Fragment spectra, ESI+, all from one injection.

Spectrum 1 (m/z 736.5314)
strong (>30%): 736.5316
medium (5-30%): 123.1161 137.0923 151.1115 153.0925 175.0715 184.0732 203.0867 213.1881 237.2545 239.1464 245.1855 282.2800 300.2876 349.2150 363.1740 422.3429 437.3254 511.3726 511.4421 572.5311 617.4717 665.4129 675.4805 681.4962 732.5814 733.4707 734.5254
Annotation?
Low-mass fragments fit 151.1115 C10H15O+, 123.1161 C9H15+. RT 606 s.

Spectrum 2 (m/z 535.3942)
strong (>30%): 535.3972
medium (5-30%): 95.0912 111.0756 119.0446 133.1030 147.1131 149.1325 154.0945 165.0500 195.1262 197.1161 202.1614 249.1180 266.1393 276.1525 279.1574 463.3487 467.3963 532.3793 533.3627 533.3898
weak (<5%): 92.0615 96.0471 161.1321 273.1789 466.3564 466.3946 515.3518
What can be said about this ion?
Low-mass fragments fit 161.1321 C12H17+, 149.1325 C11H17+. RT 606 s.

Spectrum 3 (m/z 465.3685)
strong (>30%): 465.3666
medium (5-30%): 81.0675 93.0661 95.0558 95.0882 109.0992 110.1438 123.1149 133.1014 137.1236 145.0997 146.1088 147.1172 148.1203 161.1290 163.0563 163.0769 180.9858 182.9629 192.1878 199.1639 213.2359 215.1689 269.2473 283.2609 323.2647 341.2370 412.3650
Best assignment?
Ion formula probably C30H50NaO2+. RT 607 s.

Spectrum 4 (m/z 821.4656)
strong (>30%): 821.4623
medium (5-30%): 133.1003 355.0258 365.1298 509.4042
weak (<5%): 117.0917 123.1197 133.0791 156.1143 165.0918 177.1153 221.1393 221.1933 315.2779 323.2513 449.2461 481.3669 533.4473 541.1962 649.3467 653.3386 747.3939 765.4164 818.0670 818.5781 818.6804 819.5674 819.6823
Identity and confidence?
Ion formula probably C42H70NaO14+. This scan alone may not settle the call. RT 607 s.

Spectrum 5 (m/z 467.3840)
strong (>30%): 149.0600 [C9H9O2+] 283.2635 [C18H35O2+] 465.3663 467.3820 [precursor]
medium (5-30%): 95.0903 105.0333 [C7H5O+] 105.0676 109.0942 150.1331 153.1225 163.0756 [C10H11O2+] 163.1482 [C12H19+] 166.1294 167.1053 [C10H15O2+] 169.1405 173.1292 212.2384 213.1671 284.2653 322.2672 325.2564 401.2932 409.1282 409.3705 443.1895 451.3468 452.2084
What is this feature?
Ion formula probably C30H52NaO2+. This scan alone may not settle the call. RT 608 s.

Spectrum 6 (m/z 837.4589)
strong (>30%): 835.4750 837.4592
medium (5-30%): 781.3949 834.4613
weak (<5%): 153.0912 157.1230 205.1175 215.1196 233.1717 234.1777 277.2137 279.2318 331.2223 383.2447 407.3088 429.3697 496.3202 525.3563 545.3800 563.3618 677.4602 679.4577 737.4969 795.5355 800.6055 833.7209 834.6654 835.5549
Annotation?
Losses from the precursor: C4H8 to 781.3949. Low-mass fragments fit 153.0912 C9H13O2+. RT 609 s.

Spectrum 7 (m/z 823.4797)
strong (>30%): 823.4802 [precursor]
medium (5-30%): 355.0287 [C14H11O11+] 821.4644
weak (<5%): 175.1315 [C9H19O3+] 177.1217 309.0211 [C11H10NaO9+] 356.0352 357.0326 365.1369 [C22H21O5+] 373.0359 [C12H14NaO12+] 411.0897 412.0931 468.1519 542.2310 [C24H39NaO12+•] 543.2277 637.2850 693.3509 694.3564 749.4020 765.3987 [C38H62NaO14+ loss of C4H10] 767.4151 [C38H64NaO14+ loss of C4H8] 768.4221 [C38H65NaO14+•] 821.5851
Which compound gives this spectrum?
Ion formula probably C42H72NaO14+. This scan alone may not settle the call. RT 610 s.

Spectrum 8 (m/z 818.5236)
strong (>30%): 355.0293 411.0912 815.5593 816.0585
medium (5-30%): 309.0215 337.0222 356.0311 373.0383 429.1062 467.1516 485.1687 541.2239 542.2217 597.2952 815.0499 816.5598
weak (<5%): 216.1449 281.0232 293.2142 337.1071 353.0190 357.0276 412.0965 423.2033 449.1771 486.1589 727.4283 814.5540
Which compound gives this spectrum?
Ion formula probably C42H76NO14+. RT 611 s.

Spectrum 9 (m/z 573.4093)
strong (>30%): 317.1716 [C17H26NaO4+]
medium (5-30%): 111.0795 [C7H11O+] 318.1757 319.1873 [C17H28NaO4+] 571.3912 571.4487
weak (<5%): 137.0605 137.1369 151.0894 156.1003 181.0840 244.1469 260.0955 261.1885 289.1743 291.1928 292.1571 302.1818 314.1833 355.2340 377.3007 387.1940 405.3411 449.3351 459.3387 538.4068 570.4474 571.0463
Best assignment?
Ion formula probably C33H58NaO6+. This scan alone may not settle the call. RT 613 s.

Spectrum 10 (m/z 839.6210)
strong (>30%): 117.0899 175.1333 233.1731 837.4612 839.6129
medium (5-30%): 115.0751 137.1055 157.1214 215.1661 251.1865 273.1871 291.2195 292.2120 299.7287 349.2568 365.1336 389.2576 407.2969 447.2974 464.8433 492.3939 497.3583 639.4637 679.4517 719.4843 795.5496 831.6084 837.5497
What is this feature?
Low-mass fragments fit 115.0751 C6H11O2+. RT 615 s.

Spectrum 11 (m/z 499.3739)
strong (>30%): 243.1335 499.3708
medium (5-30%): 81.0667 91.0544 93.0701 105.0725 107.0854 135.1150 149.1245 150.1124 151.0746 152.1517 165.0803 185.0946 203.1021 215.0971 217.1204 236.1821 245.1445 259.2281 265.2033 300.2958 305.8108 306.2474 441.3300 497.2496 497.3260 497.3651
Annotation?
Low-mass fragments fit 150.1124 C6H16NO3+, 107.0854 C8H11+, 93.0701 C7H9+, 91.0544 C7H7+. RT 617 s.

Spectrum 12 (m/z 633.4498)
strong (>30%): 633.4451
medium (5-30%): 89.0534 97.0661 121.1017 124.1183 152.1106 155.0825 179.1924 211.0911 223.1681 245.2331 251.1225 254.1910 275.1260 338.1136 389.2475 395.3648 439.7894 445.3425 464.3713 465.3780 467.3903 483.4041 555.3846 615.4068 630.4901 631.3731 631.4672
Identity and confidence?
Ion formula probably C39H62NaO5+. This ion alone may not settle the call. RT 618 s.

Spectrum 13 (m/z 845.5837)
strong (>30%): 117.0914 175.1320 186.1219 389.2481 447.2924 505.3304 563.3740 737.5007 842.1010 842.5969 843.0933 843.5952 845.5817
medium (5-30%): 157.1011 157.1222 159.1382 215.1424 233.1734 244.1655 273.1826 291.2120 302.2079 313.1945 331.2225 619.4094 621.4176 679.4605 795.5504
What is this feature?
Low-mass fragments fit 159.1382 C9H19O2+, 157.1222 C9H17O2+, 157.1011 C12H13+, 117.0914 C6H13O2+. RT 618 s.

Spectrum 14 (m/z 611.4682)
strong (>30%): 423.3618 [C30H47O+] 424.3618
medium (5-30%): 93.0715 96.9917 [C4HO3+] 109.0986 159.1176 168.8957 211.1085 215.1808 217.2089 219.1710 259.1979 261.1503 267.1577 [C15H23O4+] 293.1761 313.2585 327.2654 329.2107 [C21H29O3+] 331.1933 395.3599 609.3455 609.4673 611.4594 [precursor]
weak (<5%): 119.0919 135.1132 226.0541 262.1471 543.3974
What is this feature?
Ion formula probably C39H63O5+. This scan alone may not settle the call. RT 619 s.

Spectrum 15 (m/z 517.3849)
strong (>30%): 233.1142 [C12H18NaO3+]
medium (5-30%): 234.1163 235.1289 [C12H20NaO3+] 251.1245 [C12H20NaO4+] 517.3848 [precursor]
weak (<5%): 81.0728 101.0614 105.0702 [C8H9+] 119.0833 127.0731 133.0964 137.1001 149.1350 150.1355 151.1131 159.1152 161.1336 164.0760 184.8878 217.1236 219.1431 229.1983 236.1327 261.1466 353.2632 413.3166 501.2465 515.3604
Which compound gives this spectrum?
Ion formula probably C30H54NaO5+. This ion alone may not settle the call. RT 620 s.

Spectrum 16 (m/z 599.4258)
strong (>30%): 317.1711 [C17H26NaO4+]
medium (5-30%): 109.0998 223.1491 318.1756 319.1855 [C17H28NaO4+] 597.4130 597.4656 599.4214 [precursor]
weak (<5%): 91.1074 99.0781 105.0682 134.1046 135.0737 153.1267 163.1494 183.0987 189.0889 210.1169 229.0266 250.1966 284.8092 299.1529 311.2951 [C20H39O2+] 313.1446 337.1053 345.2065 [C21H29O4+] 543.4236 559.4882
What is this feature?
Ion formula probably C35H60NaO6+. RT 620 s.

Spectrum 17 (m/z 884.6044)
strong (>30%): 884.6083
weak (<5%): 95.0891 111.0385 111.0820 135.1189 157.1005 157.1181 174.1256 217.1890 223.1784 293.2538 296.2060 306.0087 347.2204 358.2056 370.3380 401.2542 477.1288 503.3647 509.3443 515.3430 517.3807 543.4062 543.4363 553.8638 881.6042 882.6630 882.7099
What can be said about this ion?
Ion formula C46H87NNaO13+; adduct and structure open. This ion alone may not settle the call. RT 622 s.

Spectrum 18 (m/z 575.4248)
strong (>30%): 319.1868 [C17H28NaO4+] 575.4249 [precursor]
medium (5-30%): 317.1729 [C17H26NaO4+] 320.1920
weak (<5%): 97.0630 123.0810 127.1159 135.1157 164.9141 187.1500 223.0809 235.1252 237.0999 259.1671 260.2370 301.1839 317.2060 318.1198 318.1736 319.2620 319.3714 321.1855 349.1676 517.3931 525.4586 539.4721 572.4396 573.4142
What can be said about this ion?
Ion formula probably C33H60NaO6+. This scan alone may not settle the call. RT 622 s.

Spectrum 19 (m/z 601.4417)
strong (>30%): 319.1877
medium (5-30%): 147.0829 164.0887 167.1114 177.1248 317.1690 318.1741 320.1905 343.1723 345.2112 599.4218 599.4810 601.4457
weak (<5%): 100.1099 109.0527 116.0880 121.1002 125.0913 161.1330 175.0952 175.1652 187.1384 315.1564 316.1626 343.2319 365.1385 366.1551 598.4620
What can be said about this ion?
Ion formula probably C37H61O6+. This scan alone may not settle the call. RT 625 s.

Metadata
Organism: Homo sapiens
Mass spectrometer: maXis
Study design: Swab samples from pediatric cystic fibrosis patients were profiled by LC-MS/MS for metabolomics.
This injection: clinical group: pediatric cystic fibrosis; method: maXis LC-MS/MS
Study: Pediatric CF samples
